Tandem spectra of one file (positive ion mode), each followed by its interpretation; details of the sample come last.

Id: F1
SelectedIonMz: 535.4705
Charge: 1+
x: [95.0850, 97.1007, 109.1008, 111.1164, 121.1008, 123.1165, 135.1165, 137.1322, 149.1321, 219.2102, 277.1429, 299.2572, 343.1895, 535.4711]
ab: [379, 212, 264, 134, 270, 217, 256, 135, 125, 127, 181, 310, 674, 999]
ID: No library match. Formula: undetermined. Fragments with one fitting formula: 149.1321 C11H17+, 137.1322 C10H17+, 135.1165 C10H15+, 123.1165 C9H15+, 121.1008 C9H13+, 111.1164 C8H15+, 109.1008 C8H13+, 97.1007 C7H13+, 95.0850 C7H11+. Retention time: 14.7 min.

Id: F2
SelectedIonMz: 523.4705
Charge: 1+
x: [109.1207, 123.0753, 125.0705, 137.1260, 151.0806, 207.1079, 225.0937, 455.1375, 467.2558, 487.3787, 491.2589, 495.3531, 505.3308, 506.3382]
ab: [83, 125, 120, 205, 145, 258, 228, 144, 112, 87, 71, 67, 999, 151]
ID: Ion formula C33H63O4+; adduct and structure open. A better scan would help confirm this. Retention time: 14.7 min.

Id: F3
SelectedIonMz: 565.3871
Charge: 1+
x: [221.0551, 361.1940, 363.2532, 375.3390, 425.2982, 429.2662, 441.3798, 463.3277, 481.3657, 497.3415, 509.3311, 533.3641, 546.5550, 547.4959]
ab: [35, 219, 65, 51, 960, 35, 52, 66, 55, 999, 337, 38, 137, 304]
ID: Tentative composition C36H53O5+. A better scan would help confirm this. Retention time: 14.8 min.

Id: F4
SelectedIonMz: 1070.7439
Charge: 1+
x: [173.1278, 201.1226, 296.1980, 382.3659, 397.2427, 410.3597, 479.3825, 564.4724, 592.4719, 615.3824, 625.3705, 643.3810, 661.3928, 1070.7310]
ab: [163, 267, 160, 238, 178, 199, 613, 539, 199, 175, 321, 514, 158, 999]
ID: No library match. Formula: undetermined. Fragments with one fitting formula: 173.1278 C8H17N2O2+. Retention time: 14.7 min.

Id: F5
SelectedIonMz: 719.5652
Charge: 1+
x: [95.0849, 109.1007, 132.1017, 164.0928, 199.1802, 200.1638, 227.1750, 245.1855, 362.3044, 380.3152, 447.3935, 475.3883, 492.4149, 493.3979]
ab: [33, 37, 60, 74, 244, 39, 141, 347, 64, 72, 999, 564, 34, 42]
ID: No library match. Tentative formulas, best first: C41H75N4O6+, score 0.17. Fragments with one fitting formula: 164.0928 C7H10N5+, 132.1017 C6H14NO2+. Retention time: 14.7 min.

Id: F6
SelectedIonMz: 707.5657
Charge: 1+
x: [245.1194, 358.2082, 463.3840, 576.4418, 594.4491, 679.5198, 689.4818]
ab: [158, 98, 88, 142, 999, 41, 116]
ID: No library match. Tentative formulas, best first: C38H80N2O7P+, score 0.20. Retention time: 14.8 min.

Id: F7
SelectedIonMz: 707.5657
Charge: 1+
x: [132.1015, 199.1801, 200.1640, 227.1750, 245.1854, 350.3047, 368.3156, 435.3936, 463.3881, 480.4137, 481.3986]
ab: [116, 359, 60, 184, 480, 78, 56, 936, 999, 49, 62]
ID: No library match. Tentative formulas, best first: C38H80N2O7P+, score 0.21. Fragments with one fitting formula: 132.1015 C6H14NO2+. Retention time: 14.8 min.

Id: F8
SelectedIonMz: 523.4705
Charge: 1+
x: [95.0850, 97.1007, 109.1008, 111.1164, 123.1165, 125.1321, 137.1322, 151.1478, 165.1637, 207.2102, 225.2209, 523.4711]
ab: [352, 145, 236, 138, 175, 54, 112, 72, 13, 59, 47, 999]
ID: Tentative composition C33H63O4+. Retention time: 14.7 min.
Peaks:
  95.0850 C7H11+
  97.1007 C7H13+
  109.1008 C8H13+
  111.1164 C8H15+
  123.1165 C9H15+
  125.1321 C9H17+
  137.1322 C10H17+
  151.1478 C11H19+
  207.2102 C15H27+
  225.2209 C15H29O+
  523.4711 C33H63O4+ precursor

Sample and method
Source given for the study: soil microbial community
Instrument: LTQ Orbitrap Velos Pro
Study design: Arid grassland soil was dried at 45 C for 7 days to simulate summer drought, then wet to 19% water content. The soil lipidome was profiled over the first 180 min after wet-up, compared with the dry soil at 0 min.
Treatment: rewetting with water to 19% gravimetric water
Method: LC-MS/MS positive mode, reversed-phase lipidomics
Time: 30 min after wet-up
Material: arid grassland soil
Dataset: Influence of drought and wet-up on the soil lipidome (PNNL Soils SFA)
